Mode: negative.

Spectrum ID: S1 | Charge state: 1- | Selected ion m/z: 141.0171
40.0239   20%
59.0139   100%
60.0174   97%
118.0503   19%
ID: Ion formula probably C4H6NaO4-. Another ion of the same compound would help confirm this. Much of the strong signal is not assigned to this ion. Observed at 8.4 min. Collision energy 77.

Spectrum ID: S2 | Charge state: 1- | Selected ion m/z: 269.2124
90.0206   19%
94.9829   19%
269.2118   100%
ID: Ion formula probably C16H29O3-. A better scan would help confirm this. Observed at 8.4 min. Collision energy 77.

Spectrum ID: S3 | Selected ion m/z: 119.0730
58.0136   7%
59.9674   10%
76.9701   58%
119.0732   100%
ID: Reads as inorganic or metal-containing ion. A better scan would help confirm this. Confidence 0.78. The spectrum may be mixed. Observed at 8.4 min. Collision energy 77.

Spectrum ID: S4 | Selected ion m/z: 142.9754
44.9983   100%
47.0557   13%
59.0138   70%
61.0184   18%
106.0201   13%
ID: Probably not a sample metabolite as such: salt cluster ion, C3H4O4K-. Confidence 0.97. Observed at 8.4 min. Collision energy 77.

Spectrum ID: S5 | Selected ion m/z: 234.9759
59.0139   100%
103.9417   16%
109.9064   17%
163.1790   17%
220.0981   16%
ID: Reads as inorganic or metal-containing ion. A better scan would help confirm this. Confidence 0.78. Observed at 8.4 min. Collision energy 77.

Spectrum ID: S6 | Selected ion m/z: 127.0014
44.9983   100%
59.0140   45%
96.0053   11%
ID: Probably not a sample metabolite as such: salt cluster ion, C3H4O4Na-. A better scan would help confirm this. Confidence 0.95. Observed at 8.5 min. Collision energy 77.

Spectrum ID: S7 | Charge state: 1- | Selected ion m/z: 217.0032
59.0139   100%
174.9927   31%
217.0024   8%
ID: Losses from the precursor: C2H2O to 174.9927. Ranked ion formulas (unconfirmed): C4H11O6P2- (score 0.30, explains 80%). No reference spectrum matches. Observed at 8.5 min. Collision energy 77.

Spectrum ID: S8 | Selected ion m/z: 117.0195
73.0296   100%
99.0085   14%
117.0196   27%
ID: Tentatively Succinic acid, O=C(O)CCC(=O)O (C4H6O4, [M-H]-). Confidence 0.50. Observed at 8.5 min. Collision energy 77.
Peak assignments: m/z 73.0296 C3H5O2- (CO2 lost); m/z 99.0085 C4H3O3- (H2O lost); m/z 117.0196 C4H5O4- (precursor)
Chance of each structure for C4H6O4 [M-H]-: Succinic acid, O=C(O)CCC(=O)O: 0.50; none of these: 0.50

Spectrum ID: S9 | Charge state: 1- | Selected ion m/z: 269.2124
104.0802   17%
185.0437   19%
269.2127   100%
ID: Ion formula probably C16H29O3-. A better scan would help confirm this. Observed at 8.5 min. Collision energy 77.

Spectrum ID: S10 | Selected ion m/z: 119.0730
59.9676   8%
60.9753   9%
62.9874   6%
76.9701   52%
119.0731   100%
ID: Reads as inorganic or metal-containing ion. Confidence 0.80. The spectrum may be mixed. Observed at 8.5 min. Collision energy 77.

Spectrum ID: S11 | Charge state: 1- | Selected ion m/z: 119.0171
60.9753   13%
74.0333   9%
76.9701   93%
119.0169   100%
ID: Ion formula probably C4H7O2S-. A better scan would help confirm this. Confidence 0.87. The spectrum may be mixed. Observed at 8.5 min. Collision energy 77.
Peak assignments: m/z 60.9753 CHOS- (C3H6O lost); m/z 76.9701 CHO2S- (C3H6 lost); m/z 119.0169 C4H7O2S- (precursor)

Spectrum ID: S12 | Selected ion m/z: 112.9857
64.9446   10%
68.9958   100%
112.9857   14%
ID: Likely Trifluoroacetic acid, O=C(O)C(F)(F)F (C2HF3O2, [M-H]-). Likely class: Carboxylic acids and derivatives. A better scan would help confirm this. Confidence 0.78. Observed at 8.5 min. Collision energy 77.
Peak assignments: m/z 68.9958 CF3- (CO2 lost); m/z 112.9857 C2F3O2- (precursor)
Chance of each structure for C2HF3O2 [M-H]-: Trifluoroacetic acid, O=C(O)C(F)(F)F: 0.78; none of these: 0.22

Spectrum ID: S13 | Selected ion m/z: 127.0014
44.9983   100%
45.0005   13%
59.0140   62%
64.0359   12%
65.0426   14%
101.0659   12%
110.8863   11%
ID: Probably not a sample metabolite as such: salt cluster ion, C3H4O4Na-. Confidence 0.97. Observed at 8.5 min. Collision energy 77.

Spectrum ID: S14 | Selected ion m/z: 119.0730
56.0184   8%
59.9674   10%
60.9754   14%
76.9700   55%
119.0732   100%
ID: Reads as inorganic or metal-containing ion. Confidence 0.80. The spectrum may be mixed. Observed at 8.5 min. Collision energy 77.

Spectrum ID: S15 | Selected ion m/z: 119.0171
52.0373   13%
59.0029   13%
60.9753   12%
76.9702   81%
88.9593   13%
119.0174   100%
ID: Ion formula probably C4H7O2S-. Confidence 0.88. The spectrum may be mixed. Observed at 8.6 min. Collision energy 77.
Peak assignments: m/z 60.9753 CHOS- (C3H6O lost); m/z 76.9702 CHO2S- (C3H6 lost); m/z 119.0174 C4H7O2S- (precursor)

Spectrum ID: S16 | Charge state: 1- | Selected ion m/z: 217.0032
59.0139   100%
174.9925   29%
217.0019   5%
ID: Losses from the precursor: C2H2O to 174.9925. Ranked ion formulas (unconfirmed): C4H11O6P2- (score 0.35, explains 73%). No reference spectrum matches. Observed at 8.6 min. Collision energy 77.

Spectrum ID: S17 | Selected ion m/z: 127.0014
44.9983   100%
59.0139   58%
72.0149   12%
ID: Probably not a sample metabolite as such: salt cluster ion, C3H4O4Na-. A better scan would help confirm this. Confidence 0.95. Observed at 8.6 min. Collision energy 77.

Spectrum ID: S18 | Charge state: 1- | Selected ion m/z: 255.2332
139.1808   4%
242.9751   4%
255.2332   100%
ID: Composition C16H31O2-; not identified further. A better scan would help confirm this. Observed at 8.6 min. Collision energy 77.

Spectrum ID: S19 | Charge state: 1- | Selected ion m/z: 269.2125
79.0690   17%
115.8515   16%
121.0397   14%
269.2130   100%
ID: Ion formula probably C16H29O3-. Observed at 8.6 min. Collision energy 77.

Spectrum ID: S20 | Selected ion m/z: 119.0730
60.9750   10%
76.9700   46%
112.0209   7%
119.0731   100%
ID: Reads as inorganic or metal-containing ion. A better scan would help confirm this. Confidence 0.78. The spectrum may be mixed. Observed at 8.6 min. Collision energy 77.

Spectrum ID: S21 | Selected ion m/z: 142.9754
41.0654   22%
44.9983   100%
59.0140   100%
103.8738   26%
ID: Probably not a sample metabolite as such: salt cluster ion, C3H4O4K-. A better scan would help confirm this. Confidence 0.95. Observed at 8.6 min. Collision energy 77.

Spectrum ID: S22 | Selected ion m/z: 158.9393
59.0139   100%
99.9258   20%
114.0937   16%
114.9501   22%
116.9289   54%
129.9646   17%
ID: Reads as inorganic or metal-containing ion. A better scan would help confirm this. Confidence 0.78. The spectrum may be mixed. Observed at 8.6 min. Collision energy 77.

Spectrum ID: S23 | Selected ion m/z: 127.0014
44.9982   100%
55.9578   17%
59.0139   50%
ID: Probably not a sample metabolite as such: salt cluster ion, C3H4O4Na-. A better scan would help confirm this. Confidence 0.95. Observed at 8.6 min. Collision energy 77.

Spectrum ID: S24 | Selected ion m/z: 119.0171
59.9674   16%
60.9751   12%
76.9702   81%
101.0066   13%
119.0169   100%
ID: Ion formula probably C4H7O2S-. Likely class: Sulfonyls. Confidence 0.51. The spectrum may be mixed. Observed at 8.6 min. Collision energy 77.
Peak assignments: m/z 60.9751 CHOS- (C3H6O lost); m/z 76.9702 CHO2S- (C3H6 lost); m/z 101.0066 C4H5OS- (H2O lost); m/z 119.0169 C4H7O2S- (precursor)

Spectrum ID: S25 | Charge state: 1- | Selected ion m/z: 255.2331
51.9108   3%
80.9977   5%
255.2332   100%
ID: Composition C16H31O2-; not identified further. A better scan would help confirm this. Observed at 8.6 min. Collision energy 77.

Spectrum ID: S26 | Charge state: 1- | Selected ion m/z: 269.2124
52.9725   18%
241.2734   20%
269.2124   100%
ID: Ion formula probably C16H29O3-. A better scan would help confirm this. Observed at 8.7 min. Collision energy 77.

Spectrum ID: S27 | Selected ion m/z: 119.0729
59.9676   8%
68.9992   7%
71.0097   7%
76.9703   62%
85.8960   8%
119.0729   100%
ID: Reads as inorganic or metal-containing ion. A better scan would help confirm this. Confidence 0.78. The spectrum may be mixed. Observed at 8.7 min. Collision energy 77.

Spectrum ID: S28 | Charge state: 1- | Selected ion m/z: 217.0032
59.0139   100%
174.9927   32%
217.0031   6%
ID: Losses from the precursor: C2H2O to 174.9927. Ranked ion formulas (unconfirmed): C4H11O6P2- (score 0.46, explains 75%); C5H5N4O4S- (score 0.16, explains 75%). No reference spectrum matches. Observed at 8.7 min. Collision energy 77.

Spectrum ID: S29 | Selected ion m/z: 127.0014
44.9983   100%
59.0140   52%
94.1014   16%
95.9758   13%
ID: Probably not a sample metabolite as such: salt cluster ion, C3H4O4Na-. Confidence 0.97. Observed at 8.7 min. Collision energy 77.

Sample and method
Sample origin: Escherichia coli
MS platform: Thermo Orbitrap Exploris 240
Time: 2 h
Strain: clinical isolate
Treatment: untreated growth control
Material: bacterial cell pellet
Run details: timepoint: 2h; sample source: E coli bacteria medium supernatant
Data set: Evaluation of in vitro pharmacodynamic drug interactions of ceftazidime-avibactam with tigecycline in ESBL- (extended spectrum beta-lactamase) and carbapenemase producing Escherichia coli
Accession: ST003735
